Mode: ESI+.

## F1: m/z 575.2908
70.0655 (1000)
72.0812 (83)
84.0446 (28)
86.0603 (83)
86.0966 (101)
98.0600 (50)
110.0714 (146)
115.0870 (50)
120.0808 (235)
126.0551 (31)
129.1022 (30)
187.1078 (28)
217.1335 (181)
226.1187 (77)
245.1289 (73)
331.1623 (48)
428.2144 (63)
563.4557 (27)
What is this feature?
By mass alone: 120.0808 C8H10N+, 110.0714 C5H8N3+, 86.0966 C5H12N+, 86.0603 C4H8NO+, 72.0812 C4H10N+, 70.0655 C4H8N+. Possible markers: 120.0808 (phenylalanine immonium), 70.0655 (proline immonium). No formula scored well. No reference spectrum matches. Retention 3.2 min.

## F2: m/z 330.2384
55.0548 (34)
70.0655 (64) "C4H8N+"
72.0811 (1000) "C4H10N+"
84.0810 (20)
86.0966 (152) "C5H12N+"
129.1021 (26)
132.1020 (34)
136.0759 (27)
171.1493 (748) "C9H19N2O+ loss of C7H13NO3"
185.1650 (81) "C10H21N2O+ loss of C6H11NO3"
199.1442 (318) "C10H19N2O2+ loss of C6H13NO2"
213.1593 (28)
231.1705 (67) "C11H23N2O3+ loss of C5H9NO"
What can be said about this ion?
Likely formula C16H31N3O4 ([M+H]+, ion C16H32N3O4+). Retention 3.2 min.
Possible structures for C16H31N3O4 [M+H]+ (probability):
  Val-Val-Leu, CC(C)CC(NC(=O)C(NC(=O)C(N)C(C)C)C(C)C)C(=O)O: 0.29
  Val-Val-Ile, CCC(C)C(NC(=O)C(NC(=O)C(N)C(C)C)C(C)C)C(=O)O: 0.18
  none of these: 0.53

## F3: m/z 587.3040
70.0655 (357) "C4H8N+"
72.0811 (354) "C4H10N+"
86.0602 (229) "C4H8NO+"
86.0967 (123) "C5H12N+"
129.1023 (103) "C6H13N2O+"
141.0658 (64) "C6H9N2O2+"
143.0815 (241) "C6H11N2O2+"
159.0767 (52) "C6H11N2O3+"
171.0765 (1000) "C7H11N2O3+"
187.0720 (47)
188.1032 (97) "C7H14N3O3+"
231.1707 (77) "C11H23N2O3+"
242.1504 (139) "C11H20N3O3+"
244.1296 (51) "C10H18N3O4+"
247.1110 (59) "C18H15O+"
270.1448 (329) "C12H20N3O4+"
401.2393 (386)
456.2084 (59) "C19H30N5O8+ loss of C6H13NO2"
Annotation?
Ion formula probably C25H43N6O10+. Retention 3.2 min.

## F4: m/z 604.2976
70.0655 (1000) "C4H8N+"
72.0811 (437) "C4H10N+"
86.0965 (47) "C5H12N+"
98.0598 (28)
116.0707 (232) "C5H10NO2+"
136.0758 (444) "C8H10NO+"
169.1337 (443) "C9H17N2O+"
197.1286 (251) "C10H17N2O2+"
201.1239 (42) "C9H17N2O3+"
209.0921 (38)
227.1028 (394) "C10H15N2O4+"
229.1184 (59) "C10H17N2O4+"
233.1287 (344) "C13H17N2O2+"
261.1235 (295) "C14H17N2O3+"
326.1716 (153) "C15H24N3O5+"
342.1811 (37)
360.1917 (75) "C19H26N3O4+"
489.2359 (75) "C24H33N4O7+ loss of C5H9NO2"
Identity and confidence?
Likely beta-casochemotide-1, CC(C)C(NC(=O)C1CCCN1C(=O)C(N)Cc1ccc(O)cc1)C(=O)NC(CCC(=O)O)C(=O)N1CCCC1C(=O)O or a close isomer (C29H41N5O9, [M+H]+). Class: Polypeptides. Retention 3.2 min.
Possible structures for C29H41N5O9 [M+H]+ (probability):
  beta-casochemotide-1, CC(C)C(NC(=O)C1CCCN1C(=O)C(N)Cc1ccc(O)cc1)C(=O)NC(CCC(=O)O)C(=O)N1CCCC1C(=O)O: 0.77
  none of these: 0.23

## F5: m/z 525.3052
70.0655 (1000) "C4H8N+"
72.0811 (183) "C4H10N+"
84.0808 (48) "C5H10N+"
86.0967 (106) "C5H12N+"
110.0714 (318) "C5H8N3+"
127.0867 (942) "C6H11N2O+"
155.0816 (835) "C7H11N2O2+"
169.1337 (126) "C9H17N2O+"
215.1393 (685) "C10H19N2O3+"
217.1185 (49) "C9H17N2O4+"
226.1555 (65) "C11H20N3O2+"
227.1139 (58)
236.1395 (129) "C12H18N3O2+"
254.1501 (107) "C12H20N3O3+"
272.1608 (305) "C12H22N3O4+"
283.1770 (52) "C13H23N4O3+"
311.1718 (70) "C14H23N4O4+"
525.3048 (94) "C24H41N6O7+ precursor"
Best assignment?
Ion formula probably C24H41N6O7+. Retention 3.3 min.

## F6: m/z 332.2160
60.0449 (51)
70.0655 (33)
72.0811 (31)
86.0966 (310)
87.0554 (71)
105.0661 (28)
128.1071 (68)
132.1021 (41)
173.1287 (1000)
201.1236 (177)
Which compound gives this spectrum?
By mass alone: 128.1071 C7H14NO+, 87.0554 C3H7N2O+, 86.0966 C5H12N+, 60.0449 C2H6NO+. Possible markers: 86.0966 (leucine or isoleucine immonium). No formula scored well. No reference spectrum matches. Retention 3.3 min.

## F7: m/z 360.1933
56.0500 (119) "C3H6N+"
61.0111 (32)
70.0655 (876) "C4H8N+"
72.0812 (28)
86.0966 (146) "C5H12N+"
104.0529 (405) "C4H10NS+"
116.0707 (27)
120.0810 (21)
132.1021 (35)
153.1024 (32)
181.0971 (64) "C9H13N2O2+ loss of C7H17NO2S"
183.1489 (31)
201.1058 (135) "C9H17N2OS+ loss of C7H13NO3"
217.1341 (42) "C13H17N2O+ loss of C3H13NO3S"
229.1031 (74)
229.1549 (1000) "C11H21N2O3+ loss of C5H9NOS"
263.1396 (54) "C14H19N2O3+ loss of C2H11NOS"
360.1952 (210) "C16H30N3O4S+ precursor"
What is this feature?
Likely formula C16H29N3O4S ([M+H]+, ion C16H30N3O4S+). Class: Carboxylic acids and derivatives. Retention 3.3 min.
Possible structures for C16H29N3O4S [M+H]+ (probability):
  Met-Pro-Leu, CSCCC(N)C(=O)N1CCCC1C(=O)NC(CC(C)C)C(=O)O: 0.20
  Met-Pro-Ile, CCC(C)C(NC(=O)C1CCCN1C(=O)C(N)CCSC)C(=O)O: 0.17
  none of these: 0.63

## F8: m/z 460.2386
70.0655 (240) "C4H8N+"
72.0811 (313) "C4H10N+"
84.0447 (41) "C4H6NO+"
84.0809 (45) "C5H10N+"
86.0966 (531) "C5H12N+"
120.0809 (49) "C8H10N+"
127.0503 (162) "C5H7N2O2+"
129.1023 (1000) "C6H13N2O+"
132.1020 (446) "C6H14NO2+"
157.0973 (316) "C7H13N2O2+"
173.0556 (148) "C6H9N2O4+"
201.1233 (51) "C9H17N2O3+"
214.1188 (54) "C9H16N3O3+"
230.0777 (46) "C8H12N3O5+"
240.1344 (42) "C11H18N3O3+"
247.1294 (95) "C10H19N2O5+"
304.1517 (87)
329.1465 (112) "C13H21N4O6+ loss of C6H13NO2"
What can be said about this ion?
Likely formula C19H33N5O8 ([M+H]+, ion C19H34N5O8+). Retention 3.3 min.
Possible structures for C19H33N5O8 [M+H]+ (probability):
  CC(C)CC(NC(=O)C(CC(=O)O)NC(=O)CNC(=O)C(NC(=O)CN)C(C)C)C(=O)O (in silico): 0.12
  none of these: 0.88

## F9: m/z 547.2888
70.0655 (1000) "C4H8N+"
72.0812 (134) "C4H10N+"
84.0445 (98) "C4H6NO+"
86.0966 (446) "C5H12N+"
110.0712 (133) "C5H8N3+"
116.0707 (117) "C5H10NO2+"
215.1393 (655) "C10H19N2O3+"
217.0824 (108)
221.1289 (169) "C12H17N2O2+"
230.1388 (142)
249.1241 (209)
251.1395 (110)
261.1234 (413) "C14H17N2O3+"
279.1345 (116)
315.1544 (121)
350.1706 (135)
463.2573 (191) "C23H35N4O6+ loss of CH5N2NaO"
475.2563 (145) "C24H35N4O6+ loss of H5N2NaO"
Which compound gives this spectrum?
Ion formula probably C24H40N6NaO7+. This ion alone may not settle the call. Retention 3.3 min.

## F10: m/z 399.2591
70.0655 (766) "C4H8N+"
72.0810 (93) "C4H10N+"
86.0965 (51) "C5H12N+"
141.1022 (20)
143.1180 (124) "C7H15N2O+"
169.0971 (20)
169.1336 (22)
171.1128 (26)
183.1493 (66) "C10H19N2O+"
211.1442 (21)
229.1548 (1000) "C11H21N2O3+ loss of C8H14N2O2"
What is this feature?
Tentatively CCC(C)C(NC(=O)C1CCCN1C(=O)C(NC(=O)C(C)N)C(C)C)C(=O)O or a related isomer (C19H34N4O5, [M+H]+). Retention 3.3 min.
Possible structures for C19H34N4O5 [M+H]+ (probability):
  CCC(C)C(NC(=O)C1CCCN1C(=O)C(NC(=O)C(C)N)C(C)C)C(=O)O: 0.36
  CC(C)CC(NC(=O)C1CCCN1C(=O)C(NC(=O)C(C)N)C(C)C)C(=O)O (in silico): 0.03
  none of these: 0.61

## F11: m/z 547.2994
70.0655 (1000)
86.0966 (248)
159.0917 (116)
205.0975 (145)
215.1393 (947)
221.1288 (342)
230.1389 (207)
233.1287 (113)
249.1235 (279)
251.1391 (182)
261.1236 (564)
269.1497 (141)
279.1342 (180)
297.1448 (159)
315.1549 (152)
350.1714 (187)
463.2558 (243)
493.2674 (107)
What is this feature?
Precursor loses 3 H2O to 493.2674. By mass alone: 159.0917 C10H11N2+, 86.0966 C5H12N+, 70.0655 C4H8N+. Possible markers: 86.0966 (leucine or isoleucine immonium), 70.0655 (proline immonium). No formula scored well. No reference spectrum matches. Retention 3.4 min.

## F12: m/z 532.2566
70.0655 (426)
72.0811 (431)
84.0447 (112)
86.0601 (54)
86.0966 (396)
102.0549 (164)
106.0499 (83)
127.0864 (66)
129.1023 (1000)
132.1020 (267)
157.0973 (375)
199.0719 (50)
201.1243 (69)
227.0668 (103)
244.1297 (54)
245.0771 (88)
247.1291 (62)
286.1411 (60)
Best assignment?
By mass alone: 157.0973 C7H13N2O2+, 132.1020 C6H14NO2+, 129.1023 C6H13N2O+, 106.0499 C3H8NO3+, 102.0549 C4H8NO2+, 86.0966 C5H12N+, 86.0601 C4H8NO+, 84.0447 C4H6NO+, 72.0811 C4H10N+, 70.0655 C4H8N+. Possible markers: 86.0966 (leucine or isoleucine immonium), 70.0655 (proline immonium). No formula scored well. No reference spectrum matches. Retention 3.5 min.

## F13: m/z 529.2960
70.0655 (486) "C4H8N+"
72.0811 (331) "C4H10N+"
84.0811 (63) "C5H10N+"
86.0601 (355) "C4H8NO+"
86.0965 (227) "C5H12N+"
110.0712 (84) "C5H8N3+"
129.1023 (158) "C6H13N2O+"
143.0817 (229) "C6H11N2O2+"
143.1183 (167) "C7H15N2O+"
157.0972 (68) "C7H13N2O2+"
171.0765 (1000) "C7H11N2O3+"
188.1033 (94) "C7H14N3O3+"
189.1235 (150) "C8H17N2O3+"
242.1505 (177) "C11H20N3O3+"
270.1451 (412) "C12H20N3O4+"
302.1346 (81) "C12H20N3O6+"
303.1376 (67)
359.1928 (710) "C15H27N4O6+ loss of C8H14N2O2"
Identity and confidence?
Likely formula C23H40N6O8 ([M+H]+, ion C23H41N6O8+). Class: Carboxylic acids and derivatives. Retention 3.5 min.

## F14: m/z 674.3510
70.0655 (503) "C4H8N+"
72.0811 (27)
130.0499 (53) "C5H8NO3+"
136.0758 (27)
143.1179 (45) "C7H15N2O+"
147.0765 (297) "C5H11N2O3+"
171.1130 (25)
227.1027 (67) "C10H15N2O4+"
233.1286 (147) "C13H17N2O2+"
244.1293 (1000) "C10H18N3O4+"
261.1235 (61) "C14H17N2O3+"
268.1657 (29)
504.2453 (36)
Which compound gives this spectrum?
Tentatively CC(N)C(=O)NC(C(=O)N1CCCC1C(=O)NC(Cc1ccc(O)cc1)C(=O)N1CCCC1C(=O)NC(CCC(N)=O)C(=O)O)C(C)C or a related isomer (C32H47N7O9, [M+H]+). Class: Carboxylic acids and derivatives. Retention 3.5 min.
Possible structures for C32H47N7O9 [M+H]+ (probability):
  CC(N)C(=O)NC(C(=O)N1CCCC1C(=O)NC(Cc1ccc(O)cc1)C(=O)N1CCCC1C(=O)NC(CCC(N)=O)C(=O)O)C(C)C: 0.56
  none of these: 0.44

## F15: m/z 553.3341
70.0655 (530) "C4H8N+"
72.0811 (170) "C4H10N+"
86.0965 (56) "C5H12N+"
98.0601 (24)
130.0500 (79) "C5H8NO3+"
147.0765 (361) "C5H11N2O3+"
169.1337 (41) "C9H17N2O+"
183.1493 (191) "C10H19N2O+"
197.1286 (29)
211.1442 (207) "C11H19N2O2+"
227.1027 (78) "C10H15N2O4+"
244.1294 (1000) "C10H18N3O4+"
310.2130 (25)
343.1980 (26)
553.3349 (32) "C26H45N6O7+ precursor"
Which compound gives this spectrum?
Tentatively CC(C)CC(N)C(=O)N1CCCC1C(=O)NC(C(=O)N1CCCC1C(=O)NC(CCC(N)=O)C(=O)O)C(C)C or a related isomer (C26H44N6O7, [M+H]+). Retention 3.6 min.
Possible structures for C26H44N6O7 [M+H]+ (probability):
  CC(C)CC(N)C(=O)N1CCCC1C(=O)NC(C(=O)N1CCCC1C(=O)NC(CCC(N)=O)C(=O)O)C(C)C: 0.55
  none of these: 0.45

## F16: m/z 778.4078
70.0655 (1000) "C4H8N+"
86.0602 (88) "C4H8NO+"
86.0966 (73) "C5H12N+"
114.0549 (39)
127.0867 (839) "C6H11N2O+"
155.0816 (514) "C7H11N2O2+"
171.0765 (77) "C7H11N2O3+"
183.1493 (159) "C10H19N2O+"
187.1078 (461) "C8H15N2O3+"
195.1490 (81) "C11H19N2O+"
211.1077 (40)
212.1028 (83) "C9H14N3O3+"
244.1296 (72)
250.1548 (98) "C13H20N3O2+"
268.1298 (81)
325.1509 (40)
357.1768 (150)
454.2293 (121)
What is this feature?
Likely formula C35H55N9O11 ([M+H]+, ion C35H56N9O11+). Class: Polypeptides. Retention 3.6 min.
Possible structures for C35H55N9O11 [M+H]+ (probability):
  CC(C)CC(NC(=O)C1CCCN1C(=O)CN)C(=O)NCC(=O)N1CCCC1C(=O)N1CC(O)CC1C(=O)NCC(=O)N1CCCC1C(=O)NC(C)C(=O)O (in silico): 0.11
  none of these: 0.89

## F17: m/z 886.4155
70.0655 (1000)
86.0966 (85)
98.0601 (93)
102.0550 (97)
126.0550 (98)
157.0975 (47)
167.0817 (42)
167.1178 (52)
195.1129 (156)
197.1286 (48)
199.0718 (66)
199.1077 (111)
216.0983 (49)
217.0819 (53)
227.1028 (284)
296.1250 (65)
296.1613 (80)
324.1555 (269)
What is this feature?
By mass alone: 126.0550 C6H8NO2+, 102.0550 C4H8NO2+, 98.0601 C5H8NO+, 86.0966 C5H12N+, 70.0655 C4H8N+. Possible markers: 70.0655 (proline immonium). No formula scored well. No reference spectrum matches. Retention 3.6 min.

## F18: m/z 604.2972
55.0548 (32)
70.0655 (1000) "C4H8N+"
72.0811 (447) "C4H10N+"
98.0601 (36)
116.0707 (254) "C5H10NO2+"
136.0758 (475) "C8H10NO+"
169.1336 (442) "C9H17N2O+"
197.1286 (242) "C10H17N2O2+"
201.1234 (46) "C9H17N2O3+"
209.0920 (34)
227.1028 (344) "C10H15N2O4+"
229.1182 (57) "C10H17N2O4+"
233.1287 (311) "C13H17N2O2+"
261.1236 (274) "C14H17N2O3+"
326.1712 (152) "C15H24N3O5+"
342.1812 (36)
360.1924 (67) "C19H26N3O4+"
489.2350 (64) "C24H33N4O7+ loss of C5H9NO2"
Identity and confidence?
Likely beta-casochemotide-1, CC(C)C(NC(=O)C1CCCN1C(=O)C(N)Cc1ccc(O)cc1)C(=O)NC(CCC(=O)O)C(=O)N1CCCC1C(=O)O or a close isomer (C29H41N5O9, [M+H]+). Class: Polypeptides. Retention 3.6 min.
Possible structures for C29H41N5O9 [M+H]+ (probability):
  beta-casochemotide-1, CC(C)C(NC(=O)C1CCCN1C(=O)C(N)Cc1ccc(O)cc1)C(=O)NC(CCC(=O)O)C(=O)N1CCCC1C(=O)O: 0.77
  none of these: 0.23

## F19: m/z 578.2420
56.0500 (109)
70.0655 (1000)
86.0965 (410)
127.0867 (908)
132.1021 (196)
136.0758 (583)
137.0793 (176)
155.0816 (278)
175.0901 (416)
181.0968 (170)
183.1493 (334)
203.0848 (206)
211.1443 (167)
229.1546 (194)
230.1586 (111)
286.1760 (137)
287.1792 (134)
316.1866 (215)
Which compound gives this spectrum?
By mass alone: 155.0816 C7H11N2O2+, 136.0758 C8H10NO+, 132.1021 C6H14NO2+, 127.0867 C6H11N2O+, 86.0965 C5H12N+, 70.0655 C4H8N+, 56.0500 C3H6N+. Possible markers: 136.0758 (tyrosine immonium), 86.0965 (leucine or isoleucine immonium), 70.0655 (proline immonium). No formula scored well. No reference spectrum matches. Retention 3.6 min.

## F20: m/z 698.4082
70.0655 (1000) "C4H8N+"
72.0811 (66) "C4H10N+"
86.0966 (98) "C5H12N+"
143.1179 (94) "C7H15N2O+"
171.1129 (126) "C8H15N2O2+"
183.1493 (742) "C10H19N2O+"
199.1077 (96) "C9H15N2O3+"
211.1443 (438) "C11H19N2O2+"
215.1391 (124) "C10H19N2O3+"
217.1185 (554) "C9H17N2O4+"
268.1657 (123) "C13H22N3O3+"
294.1813 (181) "C15H24N3O3+"
300.1554 (32)
312.1921 (469)
318.1660 (156)
383.2285 (73)
482.2982 (52)
528.3005 (53)
Which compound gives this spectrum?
Likely formula C32H55N7O10 ([M+H]+, ion C32H56N7O10+). Retention 3.7 min.

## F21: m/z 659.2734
70.0655 (1000) "C4H8N+"
84.0447 (78) "C4H6NO+"
86.0966 (73) "C5H12N+"
125.0711 (180) "C6H9N2O+"
130.0500 (146) "C5H8NO3+"
130.0652 (122) "C9H8N+"
132.0811 (85) "C9H10N+"
147.0765 (234) "C5H11N2O3+"
159.0918 (745) "C10H11N2+"
170.0600 (110)
184.1079 (117) "C8H14N3O2+"
195.0761 (104) "C9H11N2O3+"
212.1033 (62) "C9H14N3O3+"
256.1440 (90)
284.1389 (69)
285.0880 (65)
294.1239 (140)
398.1824 (86)
Which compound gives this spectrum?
Ion formula probably C27H43N6O11S+. The call may need more than this one scan. Retention 3.7 min.

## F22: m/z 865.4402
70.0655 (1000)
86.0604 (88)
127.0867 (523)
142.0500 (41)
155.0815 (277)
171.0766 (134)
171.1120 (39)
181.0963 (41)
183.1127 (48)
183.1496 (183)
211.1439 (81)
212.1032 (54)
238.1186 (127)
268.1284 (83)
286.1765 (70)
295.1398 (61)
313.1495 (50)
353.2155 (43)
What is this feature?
By mass alone: 171.0766 C7H11N2O3+, 127.0867 C6H11N2O+, 86.0604 C4H8NO+, 70.0655 C4H8N+. Possible markers: 70.0655 (proline immonium). No formula scored well. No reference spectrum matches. Retention 3.7 min.

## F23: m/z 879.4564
70.0655 (1000) "C4H8N+"
86.0603 (52) "C4H8NO+"
86.0967 (52) "C5H12N+"
127.0867 (487) "C6H11N2O+"
142.0500 (35)
155.0817 (286) "C7H11N2O2+"
171.0765 (62) "C7H11N2O3+"
183.1494 (259) "C10H19N2O+"
187.1079 (371) "C8H15N2O3+"
195.1495 (42) "C11H19N2O+"
211.1077 (42) "C10H15N2O3+"
238.1189 (41) "C11H16N3O3+"
244.1298 (51)
256.1288 (49) "C11H18N3O4+"
268.1299 (71)
325.1519 (34)
357.1768 (97)
454.2299 (150)
What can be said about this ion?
Ion formula probably C39H63N10O13+. Retention 3.7 min.

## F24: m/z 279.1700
86.0966 (1000) "C5H12N+ loss of C10H11NO3"
120.0808 (138) "C8H10N+ loss of C7H13NO3"
166.0864 (116) "C9H12NO2+ loss of C6H11NO"
279.1702 (47) "C15H23N2O3+ precursor"
Best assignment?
Tentatively H-Leu-Phe-OH, CC(C)CC(N)C(=O)NC(Cc1ccccc1)C(=O)O or a related isomer (C15H22N2O3, [M+H]+). Class: Carboxylic acids and derivatives. Retention 3.8 min.
Possible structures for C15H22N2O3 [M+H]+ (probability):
  H-Leu-Phe-OH, CC(C)CC(N)C(=O)NC(Cc1ccccc1)C(=O)O: 0.53
  H-Ile-Phe, CCC(C)C(N)C(=O)NC(Cc1ccccc1)C(=O)O: 0.06
  none of these: 0.41

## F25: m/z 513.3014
70.0655 (1000) "C4H8N+"
72.0811 (477) "C4H10N+"
84.0447 (60) "C4H6NO+"
84.0810 (46) "C5H10N+"
86.0601 (54) "C4H8NO+"
86.0966 (242) "C5H12N+"
110.0715 (79) "C5H8N3+"
127.0865 (81) "C6H11N2O+"
155.0815 (150) "C7H11N2O2+"
158.0927 (236) "C6H12N3O2+"
173.0924 (79) "C7H13N2O3+"
183.1495 (58) "C10H19N2O+"
186.0876 (197) "C7H12N3O3+"
226.1195 (119) "C10H16N3O3+"
229.1550 (958) "C11H21N2O3+"
268.1300 (59) "C12H18N3O4+"
285.1558 (213) "C12H21N4O4+"
343.1978 (47) "C15H27N4O5+ loss of C8H14N2O2"
Identity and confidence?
Ion formula probably C23H41N6O7+. Retention 3.8 min.

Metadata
Mass spectrometer: Q Exactive
Preparation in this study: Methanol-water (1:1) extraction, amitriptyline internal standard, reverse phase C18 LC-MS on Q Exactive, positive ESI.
Time: 0 h
Extract: methanol-water (1:1)
Treatment: none (BHI only)
Medium: diluted BHI
Setting: anaerobic
Method: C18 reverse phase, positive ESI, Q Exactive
Run type: medium control
Dataset: Bacteroides thetaiotaomicron
MassIVE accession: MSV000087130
